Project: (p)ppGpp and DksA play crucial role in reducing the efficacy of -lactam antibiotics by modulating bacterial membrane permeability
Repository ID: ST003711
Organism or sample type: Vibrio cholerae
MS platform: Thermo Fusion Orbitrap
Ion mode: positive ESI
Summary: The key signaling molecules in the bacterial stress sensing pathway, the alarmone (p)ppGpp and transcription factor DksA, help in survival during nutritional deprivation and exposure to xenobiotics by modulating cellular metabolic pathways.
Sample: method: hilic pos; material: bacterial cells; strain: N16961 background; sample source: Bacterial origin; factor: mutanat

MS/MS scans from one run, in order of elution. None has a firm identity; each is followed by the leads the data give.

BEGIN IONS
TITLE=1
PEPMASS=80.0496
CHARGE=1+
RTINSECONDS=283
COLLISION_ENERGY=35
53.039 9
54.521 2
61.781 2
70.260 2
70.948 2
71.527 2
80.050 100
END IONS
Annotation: Losses from the precursor: HCN to 53.039. Composition C5H6N+; not identified further. A better scan would help confirm this. Estimated probability 0.98.

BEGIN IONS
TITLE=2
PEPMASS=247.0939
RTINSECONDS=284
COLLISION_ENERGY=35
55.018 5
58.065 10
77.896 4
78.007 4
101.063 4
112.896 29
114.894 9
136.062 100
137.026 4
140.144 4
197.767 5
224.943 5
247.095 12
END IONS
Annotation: No confident formula. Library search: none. The spectrum may be mixed.

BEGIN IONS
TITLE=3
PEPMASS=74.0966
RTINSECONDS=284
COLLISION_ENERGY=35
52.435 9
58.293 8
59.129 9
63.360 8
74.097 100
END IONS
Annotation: Composition C4H12N+; not identified further. A better scan would help confirm this.

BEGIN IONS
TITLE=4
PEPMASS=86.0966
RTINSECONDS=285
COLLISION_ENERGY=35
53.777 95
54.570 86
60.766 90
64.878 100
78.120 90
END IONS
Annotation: Composition C5H12N+; not identified further. May be an in-source fragment. Some main peaks are unassigned, so the spectrum may be mixed.

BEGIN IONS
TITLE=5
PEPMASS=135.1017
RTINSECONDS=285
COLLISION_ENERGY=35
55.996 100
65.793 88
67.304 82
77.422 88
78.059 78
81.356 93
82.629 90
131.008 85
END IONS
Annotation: Tentative composition C6H15O3+. Some main peaks are unassigned, so the spectrum may be mixed.

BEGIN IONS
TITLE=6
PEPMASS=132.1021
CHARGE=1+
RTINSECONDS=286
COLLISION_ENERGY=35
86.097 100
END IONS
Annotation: Losses from the precursor: CH2O2 to 86.097. Ion C6H14NO2+, likely [M+H]+ of C6H13NO2; structure open. Likely class: Carboxylic acids and derivatives. A better scan would help confirm this. Estimated probability 0.92.
Structure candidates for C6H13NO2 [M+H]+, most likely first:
- Leucine, CC(C)CC(N)C(=O)O 42%
- Isoleucine, CCC(C)C(N)C(=O)O 11%
- Norleucine, CCCCC(N)C(=O)O 3%
- something else 44%

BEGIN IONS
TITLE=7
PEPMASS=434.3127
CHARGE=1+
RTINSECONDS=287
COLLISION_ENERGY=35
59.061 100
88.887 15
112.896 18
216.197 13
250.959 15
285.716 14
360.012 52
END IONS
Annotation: Tentative composition C23H40N5O3+. This ion alone may not settle the call. Some main peaks are unassigned, so the spectrum may be mixed.

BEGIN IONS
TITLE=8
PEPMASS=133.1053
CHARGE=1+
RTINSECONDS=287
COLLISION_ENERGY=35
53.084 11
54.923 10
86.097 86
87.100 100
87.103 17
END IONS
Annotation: Losses from the precursor: CH2O2 to 87.100. Composition C6H14NO2+; not identified further. The selected precursor is its M+1 isotope peak.

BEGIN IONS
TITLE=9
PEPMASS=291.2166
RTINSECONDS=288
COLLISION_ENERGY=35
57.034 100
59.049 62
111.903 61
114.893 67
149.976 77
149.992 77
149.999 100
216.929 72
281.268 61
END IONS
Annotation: Tentative composition C15H31O5+. Some main peaks are unassigned, so the spectrum may be mixed.

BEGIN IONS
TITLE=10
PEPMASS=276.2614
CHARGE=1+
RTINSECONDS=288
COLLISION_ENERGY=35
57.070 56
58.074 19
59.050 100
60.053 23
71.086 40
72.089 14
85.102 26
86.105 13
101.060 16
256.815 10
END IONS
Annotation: Ion C16H35O3+, likely [M+H]+ of C16H34O3; structure open. The selected precursor is its M+1 isotope peak. Estimated probability 0.91.

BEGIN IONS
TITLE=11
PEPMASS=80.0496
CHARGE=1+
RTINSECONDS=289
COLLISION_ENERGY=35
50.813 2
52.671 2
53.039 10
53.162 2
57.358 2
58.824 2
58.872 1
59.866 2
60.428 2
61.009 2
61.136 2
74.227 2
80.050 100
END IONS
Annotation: Losses from the precursor: HCN to 53.039. Composition C5H6N+; not identified further.

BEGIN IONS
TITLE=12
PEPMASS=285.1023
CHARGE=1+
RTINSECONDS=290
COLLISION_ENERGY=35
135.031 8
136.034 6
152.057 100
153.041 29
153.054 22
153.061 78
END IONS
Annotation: Losses from the precursor: C5H8O4 to 153.061. Ion C10H14N5O5+, likely [M+H]+ of C10H13N5O5; structure open. Likely class: Purine nucleosides. The selected precursor is its M+1 isotope peak. Estimated probability 0.93.

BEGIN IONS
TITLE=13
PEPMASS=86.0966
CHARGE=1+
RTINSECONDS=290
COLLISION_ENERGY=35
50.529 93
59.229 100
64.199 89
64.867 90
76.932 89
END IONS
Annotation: Composition C5H12N+; not identified further. May be an in-source fragment. Some main peaks are unassigned, so the spectrum may be mixed.

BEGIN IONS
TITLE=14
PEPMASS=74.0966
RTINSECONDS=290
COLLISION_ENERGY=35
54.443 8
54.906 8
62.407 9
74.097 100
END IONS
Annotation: Composition C4H12N+; not identified further. A better scan would help confirm this.

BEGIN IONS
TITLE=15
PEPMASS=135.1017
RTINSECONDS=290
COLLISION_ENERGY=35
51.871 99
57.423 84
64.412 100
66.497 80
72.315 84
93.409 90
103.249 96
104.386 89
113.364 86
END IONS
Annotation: Composition C6H15O3+; not identified further. A better scan would help confirm this. Some main peaks are unassigned, so the spectrum may be mixed.

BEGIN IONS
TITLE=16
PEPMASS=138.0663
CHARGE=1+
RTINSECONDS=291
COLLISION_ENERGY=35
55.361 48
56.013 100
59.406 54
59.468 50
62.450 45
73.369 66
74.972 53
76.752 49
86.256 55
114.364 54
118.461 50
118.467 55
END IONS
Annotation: Composition C6H8N3O+; not identified further. A better scan would help confirm this. Some main peaks are unassigned, so the spectrum may be mixed.
